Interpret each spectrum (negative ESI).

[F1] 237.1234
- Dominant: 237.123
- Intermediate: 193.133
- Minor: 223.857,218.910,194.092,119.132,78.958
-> Best ion formula, uncertain: C12H17N2O3-. This scan alone may not settle the call. Retention 11.7 min. CE 35.

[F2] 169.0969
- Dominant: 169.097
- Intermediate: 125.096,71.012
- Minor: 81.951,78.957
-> Best ion formula, uncertain: C8H13N2O2-. This spectrum alone may not be enough to confirm it. Retention 11.8 min. CE 35.

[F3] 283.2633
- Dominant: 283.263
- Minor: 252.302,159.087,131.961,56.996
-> Composition C18H35O2-; not identified further. Retention 11.8 min. CE 40.

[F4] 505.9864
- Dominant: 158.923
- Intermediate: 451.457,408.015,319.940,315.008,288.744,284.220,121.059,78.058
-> Composition C10H15N5O13P3-; not identified further. Much of the strong signal is not assigned to this ion. Retention 11.9 min. CE 35.

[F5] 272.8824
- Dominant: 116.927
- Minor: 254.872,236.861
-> Reads as inorganic or metal-containing ion. This scan alone may not settle the call. (p = 0.78). Retention 11.9 min. CE 40.

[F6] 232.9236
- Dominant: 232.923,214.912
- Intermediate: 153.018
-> Reads as inorganic or metal-containing ion. This scan alone may not settle the call. (p = 0.78). Retention 11.9 min. CE 35.

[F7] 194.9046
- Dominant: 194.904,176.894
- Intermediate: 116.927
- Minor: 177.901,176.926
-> Reads as inorganic or metal-containing ion. (p = 0.80). Retention 12.0 min. CE 35.

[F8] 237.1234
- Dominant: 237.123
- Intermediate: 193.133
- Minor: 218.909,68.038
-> Best ion formula, uncertain: C12H17N2O3-. This scan alone may not settle the call. Retention 12.1 min. CE 35.

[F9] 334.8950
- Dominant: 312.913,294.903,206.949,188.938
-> Reads as inorganic or metal-containing ion. (p = 0.80). Retention 12.1 min. CE 35.

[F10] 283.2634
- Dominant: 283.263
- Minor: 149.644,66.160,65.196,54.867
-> Best ion formula, uncertain: C18H35O2-. This scan alone may not settle the call. Retention 12.3 min. CE 35.

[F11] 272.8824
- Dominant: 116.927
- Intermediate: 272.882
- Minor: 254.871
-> Reads as inorganic or metal-containing ion. (p = 0.80). Retention 12.3 min. CE 35.

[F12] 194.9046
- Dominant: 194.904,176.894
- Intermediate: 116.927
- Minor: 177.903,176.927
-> Reads as inorganic or metal-containing ion. (p = 0.80). Retention 12.4 min. CE 35.

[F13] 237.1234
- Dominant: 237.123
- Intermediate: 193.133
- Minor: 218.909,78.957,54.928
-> Best ion formula, uncertain: C12H17N2O3-. This scan alone may not settle the call. Retention 12.5 min. CE 35.

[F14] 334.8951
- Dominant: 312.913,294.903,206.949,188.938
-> Reads as inorganic or metal-containing ion. (p = 0.80). Retention 12.5 min. CE 35.

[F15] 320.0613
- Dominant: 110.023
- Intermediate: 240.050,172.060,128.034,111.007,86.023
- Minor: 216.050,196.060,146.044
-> Best ion formula, uncertain: C11H14NO10-. Another ion of the same compound would help confirm this. Retention 12.6 min. CE 35.

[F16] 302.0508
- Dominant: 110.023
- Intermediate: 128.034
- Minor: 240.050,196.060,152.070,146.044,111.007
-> Composition C11H12NO9-; not identified further. Another ion of the same compound would help confirm this. Retention 12.6 min. CE 35.

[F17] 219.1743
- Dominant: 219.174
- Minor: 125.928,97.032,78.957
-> Best ion formula, uncertain: C15H23O-. Retention 12.7 min. CE 35.

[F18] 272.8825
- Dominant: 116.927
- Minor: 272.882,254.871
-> Reads as inorganic or metal-containing ion. (p = 0.80). Retention 12.7 min. CE 35.

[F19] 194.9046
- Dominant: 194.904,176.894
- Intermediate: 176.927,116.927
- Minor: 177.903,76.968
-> Reads as inorganic or metal-containing ion. (p = 0.80). Retention 12.8 min. CE 35.

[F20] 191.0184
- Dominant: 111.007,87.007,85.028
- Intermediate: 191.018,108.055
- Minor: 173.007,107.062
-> Best ion formula, uncertain: C6H7O7-. This spectrum alone may not be enough to confirm it. Much of the strong signal is not assigned to this ion. Retention 13.0 min. CE 35.

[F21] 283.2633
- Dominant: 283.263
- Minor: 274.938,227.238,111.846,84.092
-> Composition C18H35O2-; not identified further. Retention 13.0 min. CE 35.

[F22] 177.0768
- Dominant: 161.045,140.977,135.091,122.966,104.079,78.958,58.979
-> Best ion formula, uncertain: C7H13O5-. Much of the strong signal is not assigned to this ion. The spectrum may be mixed. Retention 13.1 min. CE 35.

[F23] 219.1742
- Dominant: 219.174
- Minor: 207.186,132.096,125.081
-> Best ion formula, uncertain: C15H23O-. Retention 13.1 min. CE 35.

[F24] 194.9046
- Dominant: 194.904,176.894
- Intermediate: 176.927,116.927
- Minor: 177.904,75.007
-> Reads as inorganic or metal-containing ion. (p = 0.80). Retention 13.2 min. CE 35.

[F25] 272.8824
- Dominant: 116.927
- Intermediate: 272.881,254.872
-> Reads as inorganic or metal-containing ion. (p = 0.80). Retention 13.3 min. CE 35.

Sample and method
Source: Mus musculus
Acquired on: Thermo Q Exactive Orbitrap
This injection: method: HILIC, polarity switching, 13C-glucose tracing; genotype: Akita (diabetic dam); material: placenta; chromatography: HILIC; SeQuant ZIC-HILIC (150 x 2.1mm,5um)
Data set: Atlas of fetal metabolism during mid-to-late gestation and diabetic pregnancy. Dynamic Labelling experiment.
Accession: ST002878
